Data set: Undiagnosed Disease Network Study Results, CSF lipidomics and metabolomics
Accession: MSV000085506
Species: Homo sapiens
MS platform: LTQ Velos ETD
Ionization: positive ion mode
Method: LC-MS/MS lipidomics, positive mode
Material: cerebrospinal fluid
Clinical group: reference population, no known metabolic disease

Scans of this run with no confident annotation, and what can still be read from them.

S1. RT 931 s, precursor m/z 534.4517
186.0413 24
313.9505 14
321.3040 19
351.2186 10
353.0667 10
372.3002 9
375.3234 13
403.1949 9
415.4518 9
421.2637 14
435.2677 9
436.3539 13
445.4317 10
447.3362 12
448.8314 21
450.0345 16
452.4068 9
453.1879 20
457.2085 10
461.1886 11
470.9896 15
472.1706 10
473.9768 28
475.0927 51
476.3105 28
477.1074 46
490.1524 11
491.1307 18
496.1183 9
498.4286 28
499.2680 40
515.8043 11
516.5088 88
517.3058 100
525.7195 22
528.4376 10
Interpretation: Ion formula probably C33H60NO4+. This scan alone may not settle the call. Some main peaks are unassigned, so the spectrum may be mixed.

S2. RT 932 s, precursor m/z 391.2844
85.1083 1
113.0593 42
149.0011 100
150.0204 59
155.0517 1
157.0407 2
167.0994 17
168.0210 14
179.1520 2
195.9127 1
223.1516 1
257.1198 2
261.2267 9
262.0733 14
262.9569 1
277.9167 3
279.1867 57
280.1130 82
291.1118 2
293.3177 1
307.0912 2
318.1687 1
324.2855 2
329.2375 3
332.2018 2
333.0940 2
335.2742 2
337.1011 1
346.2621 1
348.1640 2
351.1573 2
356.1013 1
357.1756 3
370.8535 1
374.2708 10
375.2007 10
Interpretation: Ion formula probably C24H39O4+. Some main peaks are unassigned, so the spectrum may be mixed.

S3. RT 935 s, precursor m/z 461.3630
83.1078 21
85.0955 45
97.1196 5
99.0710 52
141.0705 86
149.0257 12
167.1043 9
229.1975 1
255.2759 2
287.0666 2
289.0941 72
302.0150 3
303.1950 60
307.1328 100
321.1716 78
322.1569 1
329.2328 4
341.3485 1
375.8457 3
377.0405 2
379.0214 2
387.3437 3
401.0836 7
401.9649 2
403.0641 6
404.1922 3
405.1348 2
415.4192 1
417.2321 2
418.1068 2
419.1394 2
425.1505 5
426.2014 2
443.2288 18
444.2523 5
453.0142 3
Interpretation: The ion is C29H49O4+. This scan alone may not settle the call. Some main peaks are unassigned, so the spectrum may be mixed.

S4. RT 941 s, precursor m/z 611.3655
443.1778 14 = C28H28O3P+ (loss of C12H24)
499.2403 100 = C32H36O3P+ (loss of C8H16)
555.3029 21 = C36H44O3P+ (loss of C4H8)
611.3659 1 = C40H52O3P+ precursor
Interpretation: Ion formula probably C40H52O3P+. Likely class: Benzene and substituted derivatives.
Structure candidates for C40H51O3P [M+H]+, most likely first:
  CC(C)(C)c1ccc(OP(Oc2ccc(-c3ccccc3)cc2)Oc2ccc(C(C)(C)C)cc2C(C)(C)C)c(C(C)(C)C)c1 (in silico) (10%)
  not listed (90%)

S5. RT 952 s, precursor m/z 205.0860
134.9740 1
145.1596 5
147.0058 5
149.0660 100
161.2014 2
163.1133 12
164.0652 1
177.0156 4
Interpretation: Ion formula probably C12H13O3+. Some main peaks are unassigned, so the spectrum may be mixed.

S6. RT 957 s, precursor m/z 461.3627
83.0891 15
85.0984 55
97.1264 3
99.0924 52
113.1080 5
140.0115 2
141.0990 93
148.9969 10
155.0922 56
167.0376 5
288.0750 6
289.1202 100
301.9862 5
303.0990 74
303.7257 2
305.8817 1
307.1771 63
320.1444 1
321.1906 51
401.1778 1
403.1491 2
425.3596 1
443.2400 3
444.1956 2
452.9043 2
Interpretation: The ion is C29H49O4+. This scan alone may not settle the call. Some main peaks are unassigned, so the spectrum may be mixed.

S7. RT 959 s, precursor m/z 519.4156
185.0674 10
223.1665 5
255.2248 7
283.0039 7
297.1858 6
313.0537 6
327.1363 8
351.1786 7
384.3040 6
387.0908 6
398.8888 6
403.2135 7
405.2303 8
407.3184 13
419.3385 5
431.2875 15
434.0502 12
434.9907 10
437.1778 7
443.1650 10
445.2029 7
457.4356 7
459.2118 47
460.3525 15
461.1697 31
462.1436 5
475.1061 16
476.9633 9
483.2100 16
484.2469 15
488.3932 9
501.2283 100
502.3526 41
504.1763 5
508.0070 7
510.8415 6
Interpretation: Ion formula probably C31H55N2O4+. This scan alone may not settle the call. Some main peaks are unassigned, so the spectrum may be mixed.

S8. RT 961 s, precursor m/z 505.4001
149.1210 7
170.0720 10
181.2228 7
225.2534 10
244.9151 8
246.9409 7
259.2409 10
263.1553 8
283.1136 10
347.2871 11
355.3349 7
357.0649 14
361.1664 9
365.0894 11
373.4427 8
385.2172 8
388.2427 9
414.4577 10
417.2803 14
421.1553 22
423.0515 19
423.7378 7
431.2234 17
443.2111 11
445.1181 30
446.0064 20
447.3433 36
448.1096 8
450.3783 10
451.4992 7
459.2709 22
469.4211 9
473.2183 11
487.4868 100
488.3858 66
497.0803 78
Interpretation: Ion formula probably C30H53N2O4+. This scan alone may not settle the call. Some main peaks are unassigned, so the spectrum may be mixed.

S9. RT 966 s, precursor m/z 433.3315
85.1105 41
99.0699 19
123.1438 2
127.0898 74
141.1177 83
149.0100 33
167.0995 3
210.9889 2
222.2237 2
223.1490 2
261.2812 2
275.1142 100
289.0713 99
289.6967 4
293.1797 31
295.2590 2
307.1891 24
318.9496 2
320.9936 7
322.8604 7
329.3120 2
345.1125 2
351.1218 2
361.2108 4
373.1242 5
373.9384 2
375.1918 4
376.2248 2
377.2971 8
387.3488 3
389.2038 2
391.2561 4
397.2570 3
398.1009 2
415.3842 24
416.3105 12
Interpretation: Ion formula probably C27H45O4+. This scan alone may not settle the call. Some main peaks are unassigned, so the spectrum may be mixed.

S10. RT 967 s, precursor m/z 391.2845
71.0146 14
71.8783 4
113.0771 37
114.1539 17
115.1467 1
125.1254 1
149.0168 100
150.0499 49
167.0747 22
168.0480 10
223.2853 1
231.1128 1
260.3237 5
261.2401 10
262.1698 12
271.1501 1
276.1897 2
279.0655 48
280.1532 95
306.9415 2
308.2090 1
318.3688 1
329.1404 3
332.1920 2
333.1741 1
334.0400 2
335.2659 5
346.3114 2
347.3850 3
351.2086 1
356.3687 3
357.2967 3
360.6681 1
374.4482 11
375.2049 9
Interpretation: Ion formula probably C24H39O4+. This scan alone may not settle the call. Some main peaks are unassigned, so the spectrum may be mixed.

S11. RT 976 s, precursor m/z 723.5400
146.9821 8 = C2H5NaO4P+
500.4839 1
518.4939 3
540.4759 100 = C34H63NNaO2+ (loss of C5H14NO4P)
664.4690 89 = C36H68NNaO6P+ (loss of C3H9N)
723.5422 19 = C39H77N2NaO6P+ precursor
Interpretation: A weak lead: SM 34:2;O2, C39H77N2O6P, [M+Na]+.

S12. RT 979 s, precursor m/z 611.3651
443.1780 13 = C28H28O3P+ (loss of C12H24)
499.2404 100 = C32H36O3P+ (loss of C8H16)
555.3030 23 = C36H44O3P+ (loss of C4H8)
611.3666 2 = C40H52O3P+ precursor
Interpretation: Ion formula probably C40H52O3P+. Likely class: Benzene and substituted derivatives.
Structure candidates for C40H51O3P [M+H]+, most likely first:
  CC(C)(C)c1ccc(OP(Oc2ccc(-c3ccccc3)cc2)Oc2ccc(C(C)(C)C)cc2C(C)(C)C)c(C(C)(C)C)c1 (in silico) (10%)
  not listed (90%)

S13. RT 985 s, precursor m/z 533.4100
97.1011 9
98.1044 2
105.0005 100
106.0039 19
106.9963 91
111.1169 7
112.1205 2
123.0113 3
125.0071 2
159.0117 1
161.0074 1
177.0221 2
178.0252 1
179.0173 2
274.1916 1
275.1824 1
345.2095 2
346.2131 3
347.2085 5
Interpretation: Low-mass fragments fit 111.1169 C8H15+, 97.1011 C7H13+.

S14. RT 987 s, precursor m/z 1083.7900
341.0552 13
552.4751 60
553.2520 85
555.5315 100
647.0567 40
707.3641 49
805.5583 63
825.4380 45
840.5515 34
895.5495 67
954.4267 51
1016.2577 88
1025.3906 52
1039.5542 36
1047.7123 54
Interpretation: Ion formula probably C60H116NaO10S2+. This ion alone may not settle the call. Some main peaks are unassigned, so the spectrum may be mixed.

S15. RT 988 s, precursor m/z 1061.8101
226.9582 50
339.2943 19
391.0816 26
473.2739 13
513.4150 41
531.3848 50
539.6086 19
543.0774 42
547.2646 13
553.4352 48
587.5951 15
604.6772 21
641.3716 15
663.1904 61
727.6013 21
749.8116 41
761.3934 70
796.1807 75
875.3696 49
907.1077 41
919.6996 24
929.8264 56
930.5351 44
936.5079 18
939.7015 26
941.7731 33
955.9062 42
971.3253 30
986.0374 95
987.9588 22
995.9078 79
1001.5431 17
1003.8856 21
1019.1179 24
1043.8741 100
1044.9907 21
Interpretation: Ion formula probably C60H117O10S2+. This ion alone may not settle the call.

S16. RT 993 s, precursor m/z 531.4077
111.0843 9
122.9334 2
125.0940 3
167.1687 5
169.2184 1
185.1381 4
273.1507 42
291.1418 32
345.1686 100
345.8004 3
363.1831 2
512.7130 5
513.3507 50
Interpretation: Ion formula probably C30H59O5S+. This scan alone may not settle the call. Some main peaks are unassigned, so the spectrum may be mixed.
